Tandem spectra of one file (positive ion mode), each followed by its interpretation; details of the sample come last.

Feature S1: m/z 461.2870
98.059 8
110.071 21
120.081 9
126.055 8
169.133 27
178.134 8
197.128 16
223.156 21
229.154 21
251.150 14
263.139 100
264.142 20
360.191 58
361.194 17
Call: Ranked ion formulas (unconfirmed): C22H41N2O8+ (94% of fragment height). Retention 3.4 min.

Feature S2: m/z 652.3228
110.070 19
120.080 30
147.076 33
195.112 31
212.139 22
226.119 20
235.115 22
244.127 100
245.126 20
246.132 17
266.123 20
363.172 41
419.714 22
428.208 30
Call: No confident match or formula. Retention 4.5 min.

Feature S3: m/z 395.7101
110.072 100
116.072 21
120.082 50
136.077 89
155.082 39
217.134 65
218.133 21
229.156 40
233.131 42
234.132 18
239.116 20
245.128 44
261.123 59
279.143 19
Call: By mass alone: 116.072 C5H10NO2+. Retention 4.0 min.

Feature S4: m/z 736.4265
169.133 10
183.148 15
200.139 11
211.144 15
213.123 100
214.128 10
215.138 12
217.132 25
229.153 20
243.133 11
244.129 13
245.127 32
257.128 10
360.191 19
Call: Unassigned. Retention 4.0 min.

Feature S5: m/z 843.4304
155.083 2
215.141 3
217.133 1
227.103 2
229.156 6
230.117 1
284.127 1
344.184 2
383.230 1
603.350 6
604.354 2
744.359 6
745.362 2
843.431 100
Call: Ion formula probably C38H60N8NaO12+. This ion alone may not settle the call. (p = 0.73). Retention 3.8 min.

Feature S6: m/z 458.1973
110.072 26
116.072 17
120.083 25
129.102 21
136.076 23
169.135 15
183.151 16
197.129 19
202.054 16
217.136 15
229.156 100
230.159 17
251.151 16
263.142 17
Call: By mass alone: 116.072 C5H10NO2+. Retention 4.0 min.

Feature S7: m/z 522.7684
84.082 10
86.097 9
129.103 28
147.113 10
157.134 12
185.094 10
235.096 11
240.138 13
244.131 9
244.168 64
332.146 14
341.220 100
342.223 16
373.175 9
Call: By mass alone: 86.097 C5H12N+, 84.082 C5H10N+. Retention 2.7 min.

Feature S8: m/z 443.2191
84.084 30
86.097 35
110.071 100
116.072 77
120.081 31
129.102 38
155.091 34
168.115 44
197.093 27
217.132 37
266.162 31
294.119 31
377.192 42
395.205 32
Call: By mass alone: 116.072 C5H10NO2+, 86.097 C5H12N+. Often a marker: 86.097 (leucine or isoleucine immonium); isomers are possible. Retention 4.7 min.

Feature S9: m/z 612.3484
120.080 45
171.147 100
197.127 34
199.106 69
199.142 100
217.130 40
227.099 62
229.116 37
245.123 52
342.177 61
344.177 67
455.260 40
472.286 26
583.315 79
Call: Unknown. Retention 4.3 min.

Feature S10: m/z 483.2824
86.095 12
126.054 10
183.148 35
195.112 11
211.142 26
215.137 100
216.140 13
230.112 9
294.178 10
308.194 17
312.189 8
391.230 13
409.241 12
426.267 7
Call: Ranked ion formulas (unconfirmed): C26H40N2NaO5+ (97% of fragment height). By mass alone: 86.095 C5H12N+. Retention 3.6 min.

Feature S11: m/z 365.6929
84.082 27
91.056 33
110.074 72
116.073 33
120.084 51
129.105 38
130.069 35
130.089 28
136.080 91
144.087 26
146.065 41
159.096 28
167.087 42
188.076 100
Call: By mass alone: 84.082 C5H10N+. Often a marker: 84.082 (lysine or pipecolate immonium); isomers are possible. Retention 3.1 min.

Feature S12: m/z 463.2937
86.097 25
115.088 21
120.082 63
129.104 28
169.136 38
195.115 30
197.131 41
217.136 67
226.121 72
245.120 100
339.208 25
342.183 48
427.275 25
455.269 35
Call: Neutral losses: 2 H2O to 427.275. By mass alone: 169.136 C9H17N2O+, 115.088 C5H11N2O+, 86.097 C5H12N+. Often a marker: 86.097 (leucine or isoleucine immonium); isomers are possible. Retention 3.7 min.

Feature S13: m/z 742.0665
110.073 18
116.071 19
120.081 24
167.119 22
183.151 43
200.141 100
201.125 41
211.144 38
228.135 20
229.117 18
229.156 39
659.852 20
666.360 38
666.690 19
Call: By mass alone: 116.071 C5H10NO2+. Retention 4.6 min.

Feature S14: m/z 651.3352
120.081 14 C8H10N+
147.075 24
169.134 15 C9H17N2O+
183.148 24 C10H19N2O+
211.145 24 C11H19N2O2+
212.103 53 C9H14N3O3+
217.133 16 C13H17N2O+
229.154 79 C11H21N2O3+
230.155 15
244.128 100 C10H18N3O4+
245.128 18 C14H17N2O2+
363.174 14
428.214 17
583.320 14
Call: Likely formula C30H46N6O10 ([M+H]+, ion C30H47N6O10+). This scan alone may not settle the call. (p = 0.82). Retention 4.1 min.

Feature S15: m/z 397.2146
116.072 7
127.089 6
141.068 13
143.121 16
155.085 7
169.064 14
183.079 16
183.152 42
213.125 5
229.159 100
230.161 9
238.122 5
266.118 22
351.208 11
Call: Neutral losses: CH2O2 to 351.208. By mass alone: 116.072 C5H10NO2+. Retention 3.1 min.

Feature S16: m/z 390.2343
86.096 16 C5H12N+
110.071 42 C5H8N3+
120.080 46 C8H10N+
130.066 14 C9H8N+
132.081 51 C9H10N+
133.077 14 C8H9N2+
188.142 100
189.145 29
231.148 30 C14H19N2O+
245.162 23
266.125 13
273.157 15 C16H21N2O2+
277.154 56 C15H21N2O3+
332.677 13
Call: Ion formula probably C21H32N3O4+. This scan alone may not settle the call. (p = 0.72). Retention 4.6 min.

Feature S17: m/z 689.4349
110.071 26 C5H8N3+
183.149 19 C10H19N2O+
211.145 12 C11H19N2O2+
215.141 15 C10H19N2O3+
217.133 12 C13H17N2O+
223.156 26
229.155 100
230.158 15
244.129 30
245.128 15
251.151 33
439.291 13
588.316 15 C28H42N7O7+
689.434 17 precursor
Call: Tentatively CC(C)CC(N)C(=O)NC(Cc1cnc[nH]1)C(=O)NC(CC(C)C)C(=O)N1CCCC1C(=O)NC(CC(C)C)C(=O)N1CCCC1C(=O)O or a related isomer (C34H56N8O7, [M+H]+). (p = 0.52). Retention 4.0 min.

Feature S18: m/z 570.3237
120.080 88 C8H10N+
171.149 53 C9H19N2O+
183.147 69
212.101 60
217.132 78
227.103 83 C10H15N2O4+
229.154 90 C11H21N2O3+
245.117 100 C15H17O3+
263.137 90
342.179 77
358.196 48 C16H28N3O6+
360.191 82
455.261 75 C25H35N4O4+
472.290 81 C25H38N5O4+ (C5H6O2 lost)
Call: Likely formula C30H43N5O6 ([M+H]+, ion C30H44N5O6+). This scan alone may not settle the call. (p = 0.82). Retention 4.2 min.

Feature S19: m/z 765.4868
147.077 7 C5H11N2O3+
169.134 10 C9H17N2O+
185.166 6 C10H21N2O+
197.129 6 C10H17N2O2+
211.144 7 C11H19N2O2+
213.160 16 C11H21N2O2+
244.130 100
245.132 12
310.211 12
423.297 7
440.250 18
441.252 7
522.363 9
765.486 7 precursor
Call: Likely formula C37H64N8O9 ([M+H]+, ion C37H65N8O9+). (p = 0.76). Retention 3.7 min.

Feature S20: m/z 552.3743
136.075 7 C8H10NO+
155.080 6
183.149 45 C10H19N2O+
184.152 6
211.144 59 C11H19N2O2+
212.147 7
229.155 100 C11H21N2O3+
230.112 9
230.156 15
244.128 6
306.217 4
324.226 10
342.238 7
552.373 9 precursor
Call: Likely formula C28H49N5O6 ([M+H]+, ion C28H50N5O6+). (p = 0.89). Retention 4.1 min.
Chance of each structure for C28H49N5O6 [M+H]+: CC(C)CC(N)C(=O)N1CCCC1C(=O)NC(CC(C)C)C(=O)N1CCCC1C(=O)NC(CC(C)C)C(=O)O 0.11; CCC(C)C(N)C(=O)N1CCCC1C(=O)NC(C(=O)N1CCCC1C(=O)NC(C(=O)O)C(C)CC)C(C)CC (in silico) 0.04; none of these 0.85

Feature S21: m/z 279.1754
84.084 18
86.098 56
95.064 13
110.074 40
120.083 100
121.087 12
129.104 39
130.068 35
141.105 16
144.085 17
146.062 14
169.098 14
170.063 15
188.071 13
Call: By mass alone: 129.104 C6H13N2O+, 86.098 C5H12N+. Often a marker: 86.098 (leucine or isoleucine immonium); isomers are possible. Retention 3.1 min.

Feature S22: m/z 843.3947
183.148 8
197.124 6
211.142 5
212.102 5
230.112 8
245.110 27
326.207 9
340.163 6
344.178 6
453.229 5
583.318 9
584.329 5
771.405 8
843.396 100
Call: Ion formula probably C41H56N8NaO10+. This ion alone may not settle the call. (p = 0.61). Retention 4.5 min.

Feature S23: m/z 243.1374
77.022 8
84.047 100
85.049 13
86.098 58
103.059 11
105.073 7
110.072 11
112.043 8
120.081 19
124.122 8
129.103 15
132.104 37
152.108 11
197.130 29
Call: Neutral losses: CH2O2 to 197.130. By mass alone: 86.098 C5H12N+. Often a marker: 86.098 (leucine or isoleucine immonium); isomers are possible. Retention 2.9 min.

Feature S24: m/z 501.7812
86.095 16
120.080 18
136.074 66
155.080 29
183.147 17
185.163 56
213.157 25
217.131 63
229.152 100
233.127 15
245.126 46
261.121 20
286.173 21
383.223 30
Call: By mass alone: 86.095 C5H12N+. Often a marker: 86.095 (leucine or isoleucine immonium); isomers are possible. Retention 4.3 min.

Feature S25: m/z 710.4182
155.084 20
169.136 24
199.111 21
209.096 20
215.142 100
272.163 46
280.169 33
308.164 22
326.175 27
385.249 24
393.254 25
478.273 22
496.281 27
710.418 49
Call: Ranked ion formulas (unconfirmed): C43H56N3O6+ (92% of fragment height); C36H60N3O11+ (92% of fragment height); C34H64NO12S+ (95% of fragment height). Retention 3.5 min.

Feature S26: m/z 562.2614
86.099 6
171.079 24
183.152 100
184.154 7
211.147 47 C16H19+
212.150 8
217.121 8 C14H17O2+
219.082 22
219.136 14
244.132 9
247.077 14
316.191 37
317.193 9
344.132 10 C15H22NO8+
Call: Likely formula C23H39N5O9S ([M+H]+, ion C23H40N5O9S+). Likely class: Polypeptides. (p = 0.96). Retention 2.9 min.
Chance of each structure for C23H39N5O9S [M+H]+: CCC(C)C(NC(=O)C1CCCN1C(=O)C(CCSC)NC(=O)C(N)CC(=O)O)C(=O)NC(CO)C(=O)O (in silico) 0.11; CSCCC(NC(=O)C(N)CC(=O)O)C(=O)N1CCCC1C(=O)NC(CC(C)C)C(=O)NC(CO)C(=O)O (in silico) 0.06; none of these 0.83

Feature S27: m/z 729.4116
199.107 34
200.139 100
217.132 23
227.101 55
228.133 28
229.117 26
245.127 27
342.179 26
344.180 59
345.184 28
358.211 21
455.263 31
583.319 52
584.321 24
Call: Unknown. Retention 4.6 min.

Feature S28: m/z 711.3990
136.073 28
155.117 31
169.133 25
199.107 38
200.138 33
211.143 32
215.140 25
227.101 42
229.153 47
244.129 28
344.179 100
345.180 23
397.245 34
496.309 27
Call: Not annotated. Retention 4.4 min.

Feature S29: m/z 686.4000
155.081 5 C7H11N2O2+
169.109 7 C7H13N4O+
197.104 10
211.145 6 C11H19N2O2+
214.130 5 C8H16N5O2+
217.134 5 C13H17N2O+
226.120 5
229.155 17 C11H21N2O3+
230.115 5
413.232 5
573.315 8
669.373 13 C33H49N8O7+ (NH3 lost)
670.376 5
686.401 100 precursor
Call: Tentatively CCC(C)C(NC(=O)C1CCCN1C(=O)C(Cc1ccccc1)NC(=O)C1CCCN1C(=O)CNC(=O)C(N)CCCNC(=N)N)C(=O)O or a related isomer (C33H51N9O7, [M+H]+). Likely class: Polypeptides. (p = 0.60). Retention 3.6 min.
Chance of each structure for C33H51N9O7 [M+H]+: CCC(C)C(NC(=O)C1CCCN1C(=O)C(Cc1ccccc1)NC(=O)C1CCCN1C(=O)CNC(=O)C(N)CCCNC(=N)N)C(=O)O 0.60; CC(C)CC(NC(=O)C1CCCN1C(=O)C(Cc1ccccc1)NC(=O)C1CCCN1C(=O)CNC(=O)C(N)CCCNC(=N)N)C(=O)O (in silico) 0.03; none of these 0.37

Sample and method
Source given for the study: environmental samples
Mass spectrometer: maXis
Preparation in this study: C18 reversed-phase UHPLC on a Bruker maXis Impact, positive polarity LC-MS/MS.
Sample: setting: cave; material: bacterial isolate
Title: Cave Bacteria Metabolic Profiling
